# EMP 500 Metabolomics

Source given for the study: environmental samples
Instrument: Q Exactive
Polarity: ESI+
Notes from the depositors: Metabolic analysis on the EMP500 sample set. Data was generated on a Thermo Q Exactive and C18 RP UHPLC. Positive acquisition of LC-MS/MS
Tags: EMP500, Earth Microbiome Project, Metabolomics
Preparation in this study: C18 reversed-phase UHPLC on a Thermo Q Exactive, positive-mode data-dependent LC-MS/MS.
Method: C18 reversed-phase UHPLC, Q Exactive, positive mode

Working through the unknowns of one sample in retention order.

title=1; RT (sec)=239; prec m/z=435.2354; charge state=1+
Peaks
149.0598 (Intensität 999) <C9H9O2+>
225.1101 (Intensität 788) <C10H18NaO4+>
95.0857 (Intensität 729) <C7H11+>
107.0855 (Intensität 646) <C8H11+>
233.1147 (Intensität 630) <C12H18NaO3+>
81.0701 (Intensität 574) <C6H9+>
109.1012 (Intensität 551) <C8H13+>
399.3282 (Intensität 511)
93.0701 (Intensität 433) <C7H9+>
99.0803 (Intensität 412) <C6H11O+>
69.0702 (Intensität 396) <C5H9+>
145.1013 (Intensität 368) <C11H13+>
125.0959 (Intensität 367) <C8H13O+>
71.0858 (Intensität 320) <C5H11+>
119.0855 (Intensität 315) <C9H11+>
121.1013 (Intensität 309) <C9H13+>
135.0804 (Intensität 309) <C9H11O+>
147.1166 (Intensität 295) <C11H15+>
//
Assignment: C22H36NaO7+; most likely C22H36O7 as [M+Na]+. No structure assigned. Estimated probability 0.82.

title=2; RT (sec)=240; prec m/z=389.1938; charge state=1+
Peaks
389.1934 (Intensität 999) <C20H30NaO6+ precursor>
89.0597 (Intensität 419) <C4H9O2+>
93.0699 (Intensität 272) <C7H9+>
133.0859 (Intensität 230) <C6H13O3+>
59.0496 (Intensität 176) <C3H7O+>
81.0701 (Intensität 117) <C6H9+>
107.0855 (Intensität 105) <C8H11+>
111.0803 (Intensität 84) <C7H11O+>
109.1012 (Intensität 81) <C8H13+>
371.2249 (Intensität 77)
83.0492 (Intensität 71) <C5H7O+>
121.1008 (Intensität 69) <C9H13+>
95.0854 (Intensität 68) <C7H11+>
125.0960 (Intensität 68) <C8H13O+>
67.0546 (Intensität 67) <C5H7+>
91.0542 (Intensität 66) <C7H7+>
83.0858 (Intensität 61) <C6H11+>
177.1125 (Intensität 58) <C8H17O4+>
//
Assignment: C20H30NaO6+; most likely C20H30O6 as [M+Na]+. No structure assigned. Estimated probability 0.77.

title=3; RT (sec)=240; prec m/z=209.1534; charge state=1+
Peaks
84.9597 (Intensität 999)
150.0661 (Intensität 809)
209.1537 (Intensität 775) <C13H21O2+ precursor>
87.0441 (Intensität 659) <C4H7O2+>
123.0804 (Intensität 502) <C8H11O+ loss of C5H10O>
151.1115 (Intensität 394) <C10H15O+ loss of C3H6O>
168.0771 (Intensität 323)
133.1009 (Intensität 316) <C10H13+ loss of C3H8O2>
107.0855 (Intensität 313) <C8H11+>
143.9968 (Intensität 290)
93.0698 (Intensität 288) <C7H9+>
175.0960 (Intensität 280)
99.0439 (Intensität 272) <C5H7O2+>
71.0494 (Intensität 272) <C4H7O+>
109.1012 (Intensität 263) <C8H13+>
99.0803 (Intensität 249) <C6H11O+>
95.0856 (Intensität 239) <C7H11+>
149.1322 (Intensität 205) <C11H17+ loss of C2H4O2>
//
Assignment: C13H21O2+; most likely C13H20O2 as [M+H]+. No structure assigned. Estimated probability 0.77.
Possible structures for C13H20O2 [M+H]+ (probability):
0.14 CC(=O)C=CC12OC1(C)CCCC2(C)C
0.09 hydroxy-beta-ionone, CC(=O)C=CC1=C(C)CC(O)CC1(C)C
0.77 something else

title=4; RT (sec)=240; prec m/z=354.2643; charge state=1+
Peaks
103.0753 (Intensität 999) <C5H11O2+>
89.0597 (Intensität 339)
73.0287 (Intensität 338) <C3H5O2+>
59.0496 (Intensität 191) <C3H7O+>
133.0858 (Intensität 188)
291.1953 (Intensität 158) <C18H27O3+ loss of C2H9NO>
127.1116 (Intensität 147) <C8H15O+>
87.0441 (Intensität 131) <C4H7O2+>
227.1641 (Intensität 118) <C13H23O3+>
81.0700 (Intensität 113) <C6H9+>
95.0856 (Intensität 109) <C7H11+>
109.1009 (Intensität 98) <C8H13+>
93.0699 (Intensität 86) <C7H9+>
354.2662 (Intensität 78) <C20H36NO4+ precursor>
121.1011 (Intensität 77) <C9H13+>
99.0803 (Intensität 70) <C6H11O+>
135.0805 (Intensität 69) <C9H11O+>
107.0856 (Intensität 65) <C8H11+>
//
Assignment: C20H36NO4+; most likely C20H32O4 as [M+NH4]+. No structure assigned. Estimated probability 0.81.

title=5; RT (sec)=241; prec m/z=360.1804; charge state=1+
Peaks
149.0597 (Intensität 999) <C9H9O2+>
125.0960 (Intensität 501) <C8H13O+>
173.1174 (Intensität 334) <C9H17O3+>
109.1012 (Intensität 286) <C8H13+>
203.1274 (Intensität 226) <C10H19O4+>
95.0855 (Intensität 213) <C7H11+>
217.1429 (Intensität 185) <C11H21O4+>
107.0855 (Intensität 179) <C8H11+>
155.1066 (Intensität 174) <C9H15O2+>
81.0700 (Intensität 172) <C6H9+>
133.1012 (Intensität 160) <C10H13+>
151.1119 (Intensität 139) <C10H15O+>
69.0702 (Intensität 131) <C5H9+>
105.0335 (Intensität 131) <C7H5O+>
163.0757 (Intensität 125) <C10H11O2+>
121.1009 (Intensität 125) <C9H13+>
93.0699 (Intensität 122) <C7H9+>
109.0650 (Intensität 122) <C7H9O+>
//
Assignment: C20H26NO5+; most likely C20H22O5 as [M+NH4]+. No structure assigned. Estimated probability 0.72.

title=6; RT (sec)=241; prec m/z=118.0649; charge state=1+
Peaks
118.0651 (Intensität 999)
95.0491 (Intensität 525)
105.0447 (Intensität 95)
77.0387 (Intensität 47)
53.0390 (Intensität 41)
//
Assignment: Ion formula probably C8H8N+.

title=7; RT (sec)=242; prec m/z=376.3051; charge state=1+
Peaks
149.0597 (Intensität 999) <C9H9O2+>
173.1173 (Intensität 420) <C9H17O3+>
187.1328 (Intensität 280) <C10H19O3+>
71.0494 (Intensität 264) <C4H7O+>
109.1012 (Intensität 194) <C8H13+>
155.1065 (Intensität 164) <C9H15O2+>
241.1789 (Intensität 158)
81.0700 (Intensität 155) <C6H9+>
105.0334 (Intensität 150) <C7H5O+>
125.0961 (Intensität 137) <C8H13O+>
67.0545 (Intensität 123) <C5H7+>
203.1274 (Intensität 117) <C10H19O4+>
277.2155 (Intensität 111) <C18H29O2+ loss of C2H13NO3>
159.1169 (Intensität 109) <C12H15+>
177.1273 (Intensität 109) <C12H17O+>
93.0699 (Intensität 97) <C7H9+>
95.0855 (Intensität 94) <C7H11+>
135.1167 (Intensität 85) <C10H15+>
//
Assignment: C20H42NO5+; most likely C20H38O5 as [M+NH4]+. No structure assigned. Likely class: Fatty Acyls. Estimated probability 0.86.

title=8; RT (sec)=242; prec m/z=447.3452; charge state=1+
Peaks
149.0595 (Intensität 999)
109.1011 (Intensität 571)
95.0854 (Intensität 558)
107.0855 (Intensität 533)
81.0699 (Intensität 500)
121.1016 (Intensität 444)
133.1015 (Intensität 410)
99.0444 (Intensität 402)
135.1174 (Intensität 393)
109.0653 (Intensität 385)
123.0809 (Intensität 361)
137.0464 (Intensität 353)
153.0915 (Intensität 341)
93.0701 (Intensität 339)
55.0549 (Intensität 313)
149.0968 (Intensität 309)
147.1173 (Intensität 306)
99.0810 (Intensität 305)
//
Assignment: By mass alone: 149.0968 C10H13O+, 147.1173 C11H15+, 135.1174 C10H15+, 133.1015 C10H13+, 123.0809 C8H11O+, 121.1016 C9H13+, 109.1011 C8H13+, 109.0653 C7H9O+, 107.0855 C8H11+, 99.0810 C6H11O+, 99.0444 C5H7O2+, 95.0854 C7H11+, 93.0701 C7H9+, 81.0699 C6H9+, 55.0549 C4H7+.
